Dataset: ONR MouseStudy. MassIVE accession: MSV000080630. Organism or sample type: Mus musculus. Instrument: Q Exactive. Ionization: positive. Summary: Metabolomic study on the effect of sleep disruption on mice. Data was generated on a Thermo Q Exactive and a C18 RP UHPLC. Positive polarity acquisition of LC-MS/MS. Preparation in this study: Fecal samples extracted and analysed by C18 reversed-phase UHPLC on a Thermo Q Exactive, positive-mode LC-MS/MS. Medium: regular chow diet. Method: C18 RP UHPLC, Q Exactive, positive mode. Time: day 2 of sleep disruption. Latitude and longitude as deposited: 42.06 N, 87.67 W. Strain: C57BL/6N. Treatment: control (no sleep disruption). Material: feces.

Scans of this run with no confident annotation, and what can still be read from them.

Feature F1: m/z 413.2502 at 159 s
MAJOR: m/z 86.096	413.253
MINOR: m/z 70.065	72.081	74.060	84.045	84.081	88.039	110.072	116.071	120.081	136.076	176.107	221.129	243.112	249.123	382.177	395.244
Fragments with one fitting formula: 120.081 C8H10N+, 116.071 C5H10NO2+, 88.039 C3H6NO2+, 86.096 C5H12N+, 84.081 C5H10N+, 84.045 C4H6NO+, 74.060 C3H8NO+, 72.081 C4H10N+, 70.065 C4H8N+. Often a marker: 120.081 (phenylalanine immonium), 86.096 (leucine or isoleucine immonium), 84.081 (lysine or pipecolate immonium); isomers are possible. No formula scored well. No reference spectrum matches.

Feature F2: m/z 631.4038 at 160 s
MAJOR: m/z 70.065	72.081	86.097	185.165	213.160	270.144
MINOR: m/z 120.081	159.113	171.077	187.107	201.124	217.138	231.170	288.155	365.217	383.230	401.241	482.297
[M+H]+ of C29H54N6O9; a weak lead is CC(C)CC(N)C(=O)NC(C(=O)NC(C(=O)NC(C(=O)NC(CO)C(=O)NC(CC(C)C)C(=O)O)C(C)C)C(C)O)C(C)C or something close to it. Estimated probability 0.51.
Annotated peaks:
- 70.065: C4H8N+
- 72.081: C4H10N+
- 86.097: C5H12N+
- 120.081: C8H10N+
- 159.113: C7H15N2O2+
- 171.077: C7H11N2O3+
- 185.165: C10H21N2O+
- 187.107: C8H15N2O3+
- 201.124: C9H17N2O3+
- 213.160: C11H21N2O2+
- 231.170: C11H23N2O3+
- 270.144: C12H20N3O4+
- 288.155: C12H22N3O5+
- 401.241: C18H33N4O6+
- 482.297: C23H40N5O6+

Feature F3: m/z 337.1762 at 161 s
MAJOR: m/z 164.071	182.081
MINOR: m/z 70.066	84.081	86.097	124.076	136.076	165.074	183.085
Tentative composition C17H25N2O5+. This ion alone may not settle the call. Estimated probability 0.71.
Annotated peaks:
- 86.097: C5H12N+
- 124.076: C7H10NO+
- 136.076: C8H10NO+
- 164.071: C9H10NO2+
- 182.081: C9H12NO3+

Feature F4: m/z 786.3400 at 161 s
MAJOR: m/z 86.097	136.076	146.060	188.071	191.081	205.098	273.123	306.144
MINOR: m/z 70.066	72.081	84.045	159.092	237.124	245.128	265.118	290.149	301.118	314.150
Fragments with one fitting formula: 86.097 C5H12N+, 84.045 C4H6NO+, 72.081 C4H10N+, 70.066 C4H8N+. Often a marker: 86.097 (leucine or isoleucine immonium), 70.066 (proline immonium); isomers are possible. No formula scored well. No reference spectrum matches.

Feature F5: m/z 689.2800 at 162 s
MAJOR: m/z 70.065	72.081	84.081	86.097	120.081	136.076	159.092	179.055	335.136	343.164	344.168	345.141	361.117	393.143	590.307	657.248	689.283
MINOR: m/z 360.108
Tentative composition C34H42N4NaO10+. Estimated probability 0.52.
Annotated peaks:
- 70.065: C4H8N+
- 72.081: C4H10N+
- 84.081: C5H10N+
- 86.097: C5H12N+
- 120.081: C8H10N+
- 136.076: C8H10NO+
- 159.092: C10H11N2+
- 360.108: C18H18NO7+
- 689.283: C34H42N4NaO10+ precursor

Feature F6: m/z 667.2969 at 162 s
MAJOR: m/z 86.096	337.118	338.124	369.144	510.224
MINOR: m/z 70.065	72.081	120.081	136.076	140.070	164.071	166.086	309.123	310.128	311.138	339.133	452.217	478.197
Tentative composition C34H43N4O10+. This scan alone may not settle the call. Estimated probability 0.71.
Annotated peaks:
- 70.065: C4H8N+
- 72.081: C4H10N+
- 86.096: C5H12N+
- 120.081: C8H10N+
- 136.076: C8H10NO+
- 140.070: C7H10NO2+
- 164.071: C9H10NO2+
- 166.086: C9H12NO2+
- 309.123: C18H17N2O3+
- 310.128: C15H20NO6+
- 311.138: C18H19N2O3+
- 337.118: C19H17N2O4+
- 339.133: C19H19N2O4+
- 369.144: C20H21N2O5+
- 452.217: C25H30N3O5+
- 478.197: C26H28N3O6+
- 510.224: C27H32N3O7+

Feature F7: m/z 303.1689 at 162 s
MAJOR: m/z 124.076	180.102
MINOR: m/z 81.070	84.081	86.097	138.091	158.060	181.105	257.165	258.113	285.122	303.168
Tentative composition C17H23N2O3+. Estimated probability 0.53.
Annotated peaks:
- 84.081: C5H10N+
- 124.076: C7H10NO+
- 180.102: C10H14NO2+
- 257.165: C16H21N2O+ loss of CH2O2
- 303.168: C17H23N2O3+ precursor

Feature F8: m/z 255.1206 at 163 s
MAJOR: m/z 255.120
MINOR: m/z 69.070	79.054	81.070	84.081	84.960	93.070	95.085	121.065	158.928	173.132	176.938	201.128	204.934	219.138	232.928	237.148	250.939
Fragments with one fitting formula: 95.085 C7H11+, 93.070 C7H9+, 84.081 C5H10N+, 81.070 C6H9+, 79.054 C6H7+, 69.070 C5H9+. Often a marker: 84.081 (lysine or pipecolate immonium); isomers are possible. No formula scored well. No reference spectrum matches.

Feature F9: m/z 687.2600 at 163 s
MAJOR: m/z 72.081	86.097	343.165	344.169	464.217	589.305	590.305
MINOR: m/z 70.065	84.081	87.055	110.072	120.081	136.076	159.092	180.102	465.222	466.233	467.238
Fragments with one fitting formula: 120.081 C8H10N+, 86.097 C5H12N+, 84.081 C5H10N+, 72.081 C4H10N+, 70.065 C4H8N+. Often a marker: 120.081 (phenylalanine immonium), 86.097 (leucine or isoleucine immonium), 70.065 (proline immonium); isomers are possible. No formula scored well. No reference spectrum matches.

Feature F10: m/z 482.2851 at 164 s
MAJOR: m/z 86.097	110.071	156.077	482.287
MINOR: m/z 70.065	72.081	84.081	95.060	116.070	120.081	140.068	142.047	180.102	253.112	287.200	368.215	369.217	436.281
Neutral losses: CH2O2 to 436.281. Fragments with one fitting formula: 120.081 C8H10N+, 116.070 C5H10NO2+, 95.060 C5H7N2+, 86.097 C5H12N+, 84.081 C5H10N+, 72.081 C4H10N+, 70.065 C4H8N+. Often a marker: 120.081 (phenylalanine immonium), 86.097 (leucine or isoleucine immonium), 84.081 (lysine or pipecolate immonium); isomers are possible. No formula scored well. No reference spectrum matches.

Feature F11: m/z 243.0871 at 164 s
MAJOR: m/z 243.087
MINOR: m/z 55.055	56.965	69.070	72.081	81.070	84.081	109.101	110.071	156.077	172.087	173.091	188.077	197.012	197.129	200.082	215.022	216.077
[M+H]+ of C12H10N4O2, probably lumichrome, Cc1cc2nc3[nH]c(=O)[nH]c(=O)c3nc2cc1C. Estimated probability 0.88.
Possible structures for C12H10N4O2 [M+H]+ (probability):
- lumichrome, Cc1cc2nc3[nH]c(=O)[nH]c(=O)c3nc2cc1C: 0.88
- other: 0.12
Annotated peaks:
- 55.055: C4H7+
- 172.087: C10H10N3+ loss of C2HNO2
- 200.082: C11H10N3O+ loss of HNCO
- 216.077: C11H10N3O2+ loss of HCN
- 243.087: C12H11N4O2+ precursor

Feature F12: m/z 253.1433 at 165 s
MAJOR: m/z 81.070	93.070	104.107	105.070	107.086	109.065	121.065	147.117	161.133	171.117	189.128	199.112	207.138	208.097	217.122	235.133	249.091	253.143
Neutral losses: H2O to 235.133, 2 H2O to 217.122, 3 H2O to 199.112, CH2O2 + H2O to 189.128. Fragments with one fitting formula: 161.133 C12H17+, 147.117 C11H15+, 107.086 C8H11+, 105.070 C8H9+, 104.107 C5H14NO+, 93.070 C7H9+, 81.070 C6H9+. Often a marker: 104.107 (choline); isomers are possible. No formula scored well. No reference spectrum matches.

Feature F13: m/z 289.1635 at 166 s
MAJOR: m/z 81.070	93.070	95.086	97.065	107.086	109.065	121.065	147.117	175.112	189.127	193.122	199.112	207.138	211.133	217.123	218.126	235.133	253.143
Ion C14H25O6+, likely [M+H]+ of C14H24O6; structure open. This scan alone may not settle the call. Estimated probability 0.87.
Possible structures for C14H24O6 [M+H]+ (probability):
- 3,10-dihydroxy-4,9-dimethyldodec-6-enedioic acid, CC(CC=CCC(C)C(O)CC(=O)O)C(O)CC(=O)O: 0.24
- other: 0.76
Annotated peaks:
- 81.070: C6H9+
- 93.070: C7H9+
- 95.086: C7H11+
- 97.065: C6H9O+
- 107.086: C8H11+
- 109.065: C7H9O+
- 121.065: C8H9O+
- 147.117: C11H15+
- 175.112: C12H15O+
- 189.127: C13H17O+
- 193.122: C12H17O2+ loss of C2H8O4
- 199.112: C14H15O+ loss of H10O5
- 207.138: C13H19O2+ loss of CH6O4
- 211.133: C12H19O3+ loss of C2H6O3
- 217.123: C14H17O2+ loss of H8O4
- 235.133: C14H19O3+ loss of 3 H2O
- 253.143: C14H21O4+ loss of 2 H2O

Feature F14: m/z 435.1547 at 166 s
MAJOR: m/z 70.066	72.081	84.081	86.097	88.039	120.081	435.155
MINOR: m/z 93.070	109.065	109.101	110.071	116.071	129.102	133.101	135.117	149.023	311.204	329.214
Ion C19H28N2NaO6S+, likely [M+Na]+ of C19H28N2O6S; structure open. This ion alone may not settle the call. Estimated probability 0.83.
Annotated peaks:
- 70.066: C4H8N+
- 72.081: C4H10N+
- 84.081: C5H10N+
- 86.097: C5H12N+
- 88.039: C3H6NO2+
- 93.070: C7H9+
- 109.065: C7H9O+
- 109.101: C8H13+
- 116.071: C5H10NO2+
- 120.081: C8H10N+
- 129.102: C6H13N2O+
- 133.101: C10H13+
- 135.117: C10H15+
- 149.023: C8H5O3+
- 435.155: C19H28N2NaO6S+ precursor

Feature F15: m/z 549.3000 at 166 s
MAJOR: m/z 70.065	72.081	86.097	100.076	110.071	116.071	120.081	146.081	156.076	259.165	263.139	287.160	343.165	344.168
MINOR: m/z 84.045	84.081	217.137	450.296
Fragments with one fitting formula: 156.076 C6H10N3O2+, 146.081 C6H12NO3+, 120.081 C8H10N+, 116.071 C5H10NO2+, 86.097 C5H12N+, 84.081 C5H10N+, 84.045 C4H6NO+, 72.081 C4H10N+, 70.065 C4H8N+. Often a marker: 120.081 (phenylalanine immonium), 86.097 (leucine or isoleucine immonium), 84.081 (lysine or pipecolate immonium); isomers are possible. No formula scored well. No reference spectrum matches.

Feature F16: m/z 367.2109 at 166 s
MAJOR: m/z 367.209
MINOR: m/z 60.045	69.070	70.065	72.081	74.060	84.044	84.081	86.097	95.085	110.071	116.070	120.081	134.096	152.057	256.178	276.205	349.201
Neutral losses: H2O to 349.201. Fragments with one fitting formula: 134.096 C9H12N+, 120.081 C8H10N+, 116.070 C5H10NO2+, 95.085 C7H11+, 86.097 C5H12N+, 84.081 C5H10N+, 84.044 C4H6NO+, 74.060 C3H8NO+, 72.081 C4H10N+, 70.065 C4H8N+, 69.070 C5H9+, 60.045 C2H6NO+. Often a marker: 120.081 (phenylalanine immonium), 86.097 (leucine or isoleucine immonium), 84.081 (lysine or pipecolate immonium); isomers are possible. No formula scored well. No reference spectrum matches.

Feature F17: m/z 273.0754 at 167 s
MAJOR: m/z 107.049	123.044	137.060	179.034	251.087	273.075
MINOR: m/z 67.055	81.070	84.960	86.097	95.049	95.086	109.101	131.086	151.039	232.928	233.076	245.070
Fragments with one fitting formula: 131.086 C10H11+, 95.086 C7H11+, 86.097 C5H12N+, 81.070 C6H9+, 67.055 C5H7+. No formula scored well. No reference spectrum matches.

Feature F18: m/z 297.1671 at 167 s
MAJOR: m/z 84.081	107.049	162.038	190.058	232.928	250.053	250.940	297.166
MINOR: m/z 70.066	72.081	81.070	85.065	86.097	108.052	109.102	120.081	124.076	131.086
Fragments with one fitting formula: 131.086 C10H11+, 120.081 C8H10N+, 109.102 C8H13+, 86.097 C5H12N+, 84.081 C5H10N+, 81.070 C6H9+, 72.081 C4H10N+, 70.066 C4H8N+. Often a marker: 84.081 (lysine or pipecolate immonium); isomers are possible. No formula scored well. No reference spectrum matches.

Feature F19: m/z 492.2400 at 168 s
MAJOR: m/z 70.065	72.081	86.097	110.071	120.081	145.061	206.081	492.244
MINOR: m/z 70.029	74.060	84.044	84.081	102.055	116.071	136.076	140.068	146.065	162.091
Fragments with one fitting formula: 120.081 C8H10N+, 116.071 C5H10NO2+, 102.055 C4H8NO2+, 86.097 C5H12N+, 84.081 C5H10N+, 84.044 C4H6NO+, 74.060 C3H8NO+, 72.081 C4H10N+, 70.065 C4H8N+, 70.029 C3H4NO+. Often a marker: 120.081 (phenylalanine immonium), 86.097 (leucine or isoleucine immonium), 84.081 (lysine or pipecolate immonium); isomers are possible. No formula scored well. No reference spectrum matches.

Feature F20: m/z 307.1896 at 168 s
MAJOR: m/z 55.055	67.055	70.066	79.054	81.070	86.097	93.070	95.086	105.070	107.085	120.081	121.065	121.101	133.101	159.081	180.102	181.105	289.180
Neutral losses: H2O to 289.180. Fragments with one fitting formula: 133.101 C10H13+, 121.101 C9H13+, 120.081 C8H10N+, 107.085 C8H11+, 105.070 C8H9+, 95.086 C7H11+, 93.070 C7H9+, 86.097 C5H12N+, 81.070 C6H9+, 79.054 C6H7+, 70.066 C4H8N+, 67.055 C5H7+, 55.055 C4H7+. Often a marker: 120.081 (phenylalanine immonium), 86.097 (leucine or isoleucine immonium), 70.066 (proline immonium); isomers are possible. No formula scored well. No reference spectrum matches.

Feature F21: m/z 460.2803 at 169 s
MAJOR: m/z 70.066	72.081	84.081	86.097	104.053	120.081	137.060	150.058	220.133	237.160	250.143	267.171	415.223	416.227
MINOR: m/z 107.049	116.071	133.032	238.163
Tentative composition C25H38N3O5+. This ion alone may not settle the call. Estimated probability 0.73.
Annotated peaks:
- 70.066: C4H8N+
- 72.081: C4H10N+
- 84.081: C5H10N+
- 86.097: C5H12N+
- 107.049: C7H7O+
- 116.071: C5H10NO2+
- 120.081: C8H10N+
- 137.060: C8H9O2+
- 220.133: C13H18NO2+
- 237.160: C13H21N2O2+
- 250.143: C14H20NO3+
- 267.171: C14H23N2O3+
- 415.223: C23H31N2O5+ loss of C2H7N

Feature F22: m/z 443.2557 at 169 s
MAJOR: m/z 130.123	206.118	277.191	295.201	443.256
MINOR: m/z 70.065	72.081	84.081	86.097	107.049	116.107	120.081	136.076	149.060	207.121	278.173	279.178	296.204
Ion C25H35N2O5+, likely [M+H]+ of C25H34N2O5; structure open. Estimated probability 0.80.
Possible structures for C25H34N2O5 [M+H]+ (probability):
- O=C(CCc1ccc(O)cc1)NCCCN(CCCCO)C(=O)CCc1ccc(O)cc1 (in silico): 0.18
- other: 0.82
Annotated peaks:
- 70.065: C4H8N+
- 72.081: C4H10N+
- 84.081: C5H10N+
- 86.097: C5H12N+
- 107.049: C7H7O+
- 116.107: C6H14NO+
- 120.081: C8H10N+
- 130.123: C7H16NO+
- 136.076: C8H10NO+
- 149.060: C9H9O2+
- 206.118: C12H16NO2+
- 277.191: C16H25N2O2+
- 295.201: C16H27N2O3+
- 443.256: C25H35N2O5+ precursor

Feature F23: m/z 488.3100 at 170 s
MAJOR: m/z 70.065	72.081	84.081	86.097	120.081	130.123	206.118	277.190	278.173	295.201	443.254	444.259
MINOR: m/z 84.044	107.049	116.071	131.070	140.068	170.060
Neutral losses: C2H7N to 443.254. Fragments with one fitting formula: 120.081 C8H10N+, 116.071 C5H10NO2+, 86.097 C5H12N+, 84.081 C5H10N+, 84.044 C4H6NO+, 72.081 C4H10N+, 70.065 C4H8N+. Often a marker: 120.081 (phenylalanine immonium), 86.097 (leucine or isoleucine immonium), 84.081 (lysine or pipecolate immonium); isomers are possible. No formula scored well. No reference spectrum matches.

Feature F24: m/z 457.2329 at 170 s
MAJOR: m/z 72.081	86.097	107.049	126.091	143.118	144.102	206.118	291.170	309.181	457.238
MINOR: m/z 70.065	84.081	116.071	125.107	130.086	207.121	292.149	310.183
Tentative composition C25H33N2O6+. Estimated probability 0.50.
Possible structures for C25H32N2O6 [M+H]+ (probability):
- O=C(O)CCCN(CCCNC(=O)CCc1ccc(O)cc1)C(=O)CCc1ccc(O)cc1 (in silico): 0.12
- other: 0.88
Annotated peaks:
- 70.065: C4H8N+
- 72.081: C4H10N+
- 84.081: C5H10N+
- 86.097: C5H12N+
- 107.049: C7H7O+
- 116.071: C5H10NO2+
- 125.107: C7H13N2+
- 126.091: C7H12NO+
- 130.086: C6H12NO2+
- 143.118: C7H15N2O+
- 144.102: C7H14NO2+
- 206.118: C12H16NO2+
- 291.170: C16H23N2O3+
- 309.181: C16H25N2O4+
- 457.238: C25H33N2O6+ precursor

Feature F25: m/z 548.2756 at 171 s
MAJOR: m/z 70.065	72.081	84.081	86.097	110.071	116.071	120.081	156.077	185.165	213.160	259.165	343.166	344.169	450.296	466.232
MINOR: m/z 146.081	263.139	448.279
Fragments with one fitting formula: 146.081 C6H12NO3+, 120.081 C8H10N+, 116.071 C5H10NO2+, 86.097 C5H12N+, 84.081 C5H10N+, 72.081 C4H10N+, 70.065 C4H8N+. Often a marker: 120.081 (phenylalanine immonium), 86.097 (leucine or isoleucine immonium), 84.081 (lysine or pipecolate immonium); isomers are possible. No formula scored well. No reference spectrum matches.
